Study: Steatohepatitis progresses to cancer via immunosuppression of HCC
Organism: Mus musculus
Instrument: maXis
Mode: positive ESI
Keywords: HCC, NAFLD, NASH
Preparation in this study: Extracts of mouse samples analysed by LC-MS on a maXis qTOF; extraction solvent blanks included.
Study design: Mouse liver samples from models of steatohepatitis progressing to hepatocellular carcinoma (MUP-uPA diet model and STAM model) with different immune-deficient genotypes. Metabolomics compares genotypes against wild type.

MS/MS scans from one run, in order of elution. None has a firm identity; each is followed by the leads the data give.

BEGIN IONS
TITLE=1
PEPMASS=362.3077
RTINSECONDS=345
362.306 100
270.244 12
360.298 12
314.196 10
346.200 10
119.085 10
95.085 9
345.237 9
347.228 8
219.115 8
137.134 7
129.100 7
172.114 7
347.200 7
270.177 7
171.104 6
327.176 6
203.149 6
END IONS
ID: Ion formula probably C23H40NO2+. A better scan would help confirm this.

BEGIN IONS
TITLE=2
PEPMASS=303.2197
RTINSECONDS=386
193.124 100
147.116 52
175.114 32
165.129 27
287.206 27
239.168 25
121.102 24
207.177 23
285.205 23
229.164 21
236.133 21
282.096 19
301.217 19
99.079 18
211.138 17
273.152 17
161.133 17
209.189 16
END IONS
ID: Ion formula probably C16H31O5+. A better scan would help confirm this. Much of the strong signal is not assigned to this ion.

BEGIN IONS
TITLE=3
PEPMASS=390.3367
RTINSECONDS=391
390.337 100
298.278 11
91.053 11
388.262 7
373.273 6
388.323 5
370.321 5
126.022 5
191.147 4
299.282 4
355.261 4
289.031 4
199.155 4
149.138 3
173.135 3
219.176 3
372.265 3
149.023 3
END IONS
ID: Ion formula probably C25H44NO2+.

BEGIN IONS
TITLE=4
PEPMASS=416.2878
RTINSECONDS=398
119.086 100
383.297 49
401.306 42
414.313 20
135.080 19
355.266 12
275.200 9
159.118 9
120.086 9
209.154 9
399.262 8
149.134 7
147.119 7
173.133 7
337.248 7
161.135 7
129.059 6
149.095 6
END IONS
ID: Low-mass fragments fit 173.133 C13H17+, 149.134 C11H17+, 119.086 C9H11+.

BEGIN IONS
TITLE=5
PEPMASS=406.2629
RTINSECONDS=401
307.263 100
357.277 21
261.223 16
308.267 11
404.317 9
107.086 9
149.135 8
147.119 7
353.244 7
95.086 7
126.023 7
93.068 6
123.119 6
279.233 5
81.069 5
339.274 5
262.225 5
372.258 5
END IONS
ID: C20H40NO5S+; most likely C20H36O5S as [M+NH4]+. No structure assigned. Another ion of the same compound would help confirm this. Confidence 0.79.
Annotated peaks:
- 81.069 C6H9+
- 95.086 C7H11+
- 107.086 C8H11+
- 147.119 C8H19S+
- 279.233 C18H31O2+ loss of C2H9NO3S
- 307.263 C20H35O2+ loss of H5NO3S

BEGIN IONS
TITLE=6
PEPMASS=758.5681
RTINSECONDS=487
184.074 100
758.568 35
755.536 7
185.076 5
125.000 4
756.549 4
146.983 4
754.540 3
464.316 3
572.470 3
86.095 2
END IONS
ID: A weak lead: PC 34:2, C42H80NO8P, [M+H]+. Confidence 0.53.
Annotated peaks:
- 125.000 C2H6O4P+
- 146.983 C4H4O4P+
- 758.568 precursor

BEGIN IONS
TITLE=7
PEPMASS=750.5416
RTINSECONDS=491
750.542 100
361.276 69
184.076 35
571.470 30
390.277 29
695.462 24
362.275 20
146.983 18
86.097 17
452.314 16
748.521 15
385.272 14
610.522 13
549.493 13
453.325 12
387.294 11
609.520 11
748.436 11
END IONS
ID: Ion formula probably C43H77NO7P+. Confidence 0.74.
Annotated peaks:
- 86.097 C5H12N+
- 146.983 C4H4O4P+
- 184.076 C12H10NO+
- 361.276 C23H37O3+
- 452.314 C22H47NO6P+
- 549.493 C35H65O4+
- 750.542 precursor

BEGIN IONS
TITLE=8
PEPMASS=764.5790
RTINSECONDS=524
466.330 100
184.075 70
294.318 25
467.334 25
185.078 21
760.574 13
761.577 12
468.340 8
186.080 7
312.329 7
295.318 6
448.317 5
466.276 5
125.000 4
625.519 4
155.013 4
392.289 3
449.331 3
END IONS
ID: Ion formula probably C41H83NO9P+. Confidence 0.56.
Annotated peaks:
- 125.000 C2H6O4P+
- 294.318 C20H40N+
- 312.329 C20H42NO+
- 448.317 C23H47NO5P+
- 466.330 C23H49NO6P+
- 625.519 C34H74O7P+ loss of C7H9NO2

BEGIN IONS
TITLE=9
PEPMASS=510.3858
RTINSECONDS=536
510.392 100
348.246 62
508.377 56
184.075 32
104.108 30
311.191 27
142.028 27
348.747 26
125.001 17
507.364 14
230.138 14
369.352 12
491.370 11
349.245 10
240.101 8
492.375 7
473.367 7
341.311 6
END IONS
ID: Precursor loses H2O to 492.375. Low-mass fragments fit 104.108 C5H14NO+.

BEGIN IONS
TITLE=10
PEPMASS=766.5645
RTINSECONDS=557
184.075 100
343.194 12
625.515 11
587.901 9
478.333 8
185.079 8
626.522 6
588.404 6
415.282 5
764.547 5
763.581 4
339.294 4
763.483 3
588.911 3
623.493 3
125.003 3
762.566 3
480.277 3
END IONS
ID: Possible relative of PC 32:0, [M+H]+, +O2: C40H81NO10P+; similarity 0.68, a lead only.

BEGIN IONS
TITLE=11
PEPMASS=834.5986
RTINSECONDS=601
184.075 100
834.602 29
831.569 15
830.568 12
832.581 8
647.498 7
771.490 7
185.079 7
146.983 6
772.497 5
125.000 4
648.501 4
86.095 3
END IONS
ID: Likely the lipid PC 40:6 (C48H84NO8P, [M+H]+). Confidence 0.82.
Annotated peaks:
- 125.000 C2H6O4P+
- 146.983 C4H4O4P+
- 647.498 C36H72O7P+ loss of C12H13NO
- 648.501 C35H71NO7P+ loss of C13H14O
- 834.602 precursor

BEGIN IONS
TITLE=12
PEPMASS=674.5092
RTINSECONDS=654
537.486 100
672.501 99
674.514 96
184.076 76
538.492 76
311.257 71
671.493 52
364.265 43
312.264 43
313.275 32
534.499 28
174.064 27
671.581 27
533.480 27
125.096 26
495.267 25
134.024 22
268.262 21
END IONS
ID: Ranked ion formulas (unconfirmed): C37H73NO7P+ (score 0.24, explains 77%).

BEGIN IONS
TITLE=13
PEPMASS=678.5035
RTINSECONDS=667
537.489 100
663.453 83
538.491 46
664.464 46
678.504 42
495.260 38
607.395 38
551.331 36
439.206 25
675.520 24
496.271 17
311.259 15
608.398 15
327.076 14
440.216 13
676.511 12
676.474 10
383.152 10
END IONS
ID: Ion formula probably C36H73NO8P+. A better scan would help confirm this. Much of the strong signal is not assigned to this ion.

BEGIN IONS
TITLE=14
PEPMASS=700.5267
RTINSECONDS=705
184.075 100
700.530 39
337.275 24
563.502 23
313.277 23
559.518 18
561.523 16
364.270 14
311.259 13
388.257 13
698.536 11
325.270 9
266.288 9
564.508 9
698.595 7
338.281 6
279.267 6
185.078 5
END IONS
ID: Ion formula probably C39H75NO7P+. Confidence 0.58.
Annotated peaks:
- 266.288 C18H36N+
- 279.267 C19H35O+
- 311.259 C19H35O3+
- 337.275 C21H37O3+
- 563.502 C36H67O4+ loss of C3H8NO3P
- 700.530 precursor

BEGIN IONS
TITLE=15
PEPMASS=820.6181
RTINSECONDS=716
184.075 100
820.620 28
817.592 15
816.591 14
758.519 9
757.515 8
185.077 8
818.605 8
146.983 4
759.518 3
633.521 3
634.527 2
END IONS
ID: Ion formula probably C48H85NO7P+. What was isolated is the M+2 isotope of that ion. Confidence 0.54.
